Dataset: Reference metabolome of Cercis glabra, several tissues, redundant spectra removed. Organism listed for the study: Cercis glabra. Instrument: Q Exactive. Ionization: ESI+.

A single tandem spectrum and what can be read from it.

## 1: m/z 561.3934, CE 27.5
++ 5-25%	55.0549 [C4H7+] 67.0548 [C5H7+] 91.0546 [C7H7+] 105.0702 [C8H9+] 119.0858 [C9H11+] 121.1013 [C9H13+] 123.1168 [C9H15+] 133.1010 [C10H13+] 135.1165 [C10H15+] 145.1008 [C11H13+] 149.1326 [C11H17+] 161.1323 [C12H17+]
+++ 25-60%	69.0706 [C5H9+] 79.0546 [C6H7+] 93.0702 [C7H9+] 95.0857 [C7H11+] 107.0856 [C8H11+] 109.1014 [C8H13+] 191.0700 [C11H11O3+]
++++ 60-100%	81.0703 [C6H9+] 107.0493 [C7H7O+] 297.1118 [C18H17O4+]
Ion formula probably C37H53O4+.
